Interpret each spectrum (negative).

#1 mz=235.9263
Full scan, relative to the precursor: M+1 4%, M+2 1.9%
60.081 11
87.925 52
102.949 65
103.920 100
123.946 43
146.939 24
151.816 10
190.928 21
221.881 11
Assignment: Reads as inorganic or metal-containing ion. Retention time: 5.3 min. Energy setting: 57.

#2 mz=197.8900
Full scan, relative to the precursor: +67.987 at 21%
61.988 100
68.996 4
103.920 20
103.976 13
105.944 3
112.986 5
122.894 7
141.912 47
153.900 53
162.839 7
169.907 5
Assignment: Reads as inorganic or metal-containing ion. Retention time: 5.3 min. Energy setting: 57.

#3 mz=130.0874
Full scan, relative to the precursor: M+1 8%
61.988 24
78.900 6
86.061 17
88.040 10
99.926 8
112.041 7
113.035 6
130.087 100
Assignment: Composition C6H12NO2-; not identified further. Retention time: 5.3 min. Energy setting: 57.

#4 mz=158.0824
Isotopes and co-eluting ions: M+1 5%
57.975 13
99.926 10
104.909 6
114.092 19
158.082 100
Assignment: Likely formula C7H13NO3 ([M-H]-, ion C7H12NO3-). Retention time: 5.3 min. Energy setting: 57.

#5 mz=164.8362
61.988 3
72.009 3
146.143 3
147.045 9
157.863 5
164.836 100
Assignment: Reads as inorganic or metal-containing ion. A better scan would help confirm this. Retention time: 5.3 min. Energy setting: 57.

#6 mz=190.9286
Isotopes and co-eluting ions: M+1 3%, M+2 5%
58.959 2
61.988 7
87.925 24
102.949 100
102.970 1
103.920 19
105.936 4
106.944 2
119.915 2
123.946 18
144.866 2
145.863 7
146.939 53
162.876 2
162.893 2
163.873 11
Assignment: Reads as inorganic or metal-containing ion. Retention time: 5.3 min. Energy setting: 57.

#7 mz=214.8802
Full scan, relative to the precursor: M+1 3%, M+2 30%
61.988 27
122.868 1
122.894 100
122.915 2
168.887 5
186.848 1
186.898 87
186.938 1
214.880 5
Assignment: Reads as inorganic or metal-containing ion. Retention time: 5.3 min. Energy setting: 57.

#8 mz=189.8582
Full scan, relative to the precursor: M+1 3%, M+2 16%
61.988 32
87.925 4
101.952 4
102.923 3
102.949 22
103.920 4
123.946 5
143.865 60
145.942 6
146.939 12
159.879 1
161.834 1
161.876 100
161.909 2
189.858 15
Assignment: Reads as inorganic or metal-containing ion. Retention time: 5.3 min. Energy setting: 57.

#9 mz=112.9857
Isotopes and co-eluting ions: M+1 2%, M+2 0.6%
68.996 100 CF3- (CO2 lost)
112.986 4 C2F3O2- (precursor)
Assignment: [M-H]- of C2HF3O2; best candidate, uncertain: Trifluoroacetic acid, O=C(O)C(F)(F)F. A better scan would help confirm this. Retention time: 5.3 min. Energy setting: 57.
Possible structures for C2HF3O2 [M-H]- (probability): 0.65 Trifluoroacetic acid, O=C(O)C(F)(F)F; 0.04 2,2-difluoro-2-hydroxyacetyl fluoride, O=C(F)C(O)(F)F; 0.31 none of these

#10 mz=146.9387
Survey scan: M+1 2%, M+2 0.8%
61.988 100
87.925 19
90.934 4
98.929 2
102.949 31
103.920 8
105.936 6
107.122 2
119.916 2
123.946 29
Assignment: Reads as inorganic or metal-containing ion. Retention time: 5.3 min. Energy setting: 57.

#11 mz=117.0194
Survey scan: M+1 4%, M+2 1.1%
73.030 100 C3H5O2- (CO2 lost)
74.025 2
86.871 2
99.009 8 C4H3O3- (H2O lost)
99.926 63
100.926 3
117.019 16 C4H5O4- (precursor)
Assignment: [M-H]- of C4H6O4, probably Succinic acid, O=C(O)CCC(=O)O. Retention time: 5.3 min. Energy setting: 57.
Possible structures for C4H6O4 [M-H]- (probability): 0.75 Succinic acid, O=C(O)CCC(=O)O; 0.25 none of these

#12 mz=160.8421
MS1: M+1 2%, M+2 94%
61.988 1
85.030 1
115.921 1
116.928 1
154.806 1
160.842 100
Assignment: Reads as inorganic or metal-containing ion. Retention time: 5.3 min. Energy setting: 57.

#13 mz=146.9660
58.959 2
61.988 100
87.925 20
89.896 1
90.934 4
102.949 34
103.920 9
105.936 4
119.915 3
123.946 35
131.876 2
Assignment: Reads as inorganic or metal-containing ion. The spectrum may be mixed. Retention time: 5.3 min. Energy setting: 57.

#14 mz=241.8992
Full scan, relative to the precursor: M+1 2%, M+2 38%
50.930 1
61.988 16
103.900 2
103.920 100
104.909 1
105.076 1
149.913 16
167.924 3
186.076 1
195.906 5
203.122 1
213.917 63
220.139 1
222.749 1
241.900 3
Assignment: Reads as inorganic or metal-containing ion. Retention time: 5.3 min. Energy setting: 57.

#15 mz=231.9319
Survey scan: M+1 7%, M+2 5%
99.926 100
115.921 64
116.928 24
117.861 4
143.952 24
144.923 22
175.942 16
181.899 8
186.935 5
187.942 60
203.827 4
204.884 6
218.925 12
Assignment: Reads as inorganic or metal-containing ion. Retention time: 5.3 min. Energy setting: 57.

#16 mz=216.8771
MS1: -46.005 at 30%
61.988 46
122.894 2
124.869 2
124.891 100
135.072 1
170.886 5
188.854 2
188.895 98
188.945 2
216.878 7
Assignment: Reads as inorganic or metal-containing ion. Retention time: 5.3 min. Energy setting: 57.

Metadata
Organism listed for the study: Eggerthella lenta
Instrument: Thermo Q Exactive HF hybrid Orbitrap
Sample metadata: sample: HR_2243_TP3i_2; material: Bacterial culture supernatant; time point: TP3
Project: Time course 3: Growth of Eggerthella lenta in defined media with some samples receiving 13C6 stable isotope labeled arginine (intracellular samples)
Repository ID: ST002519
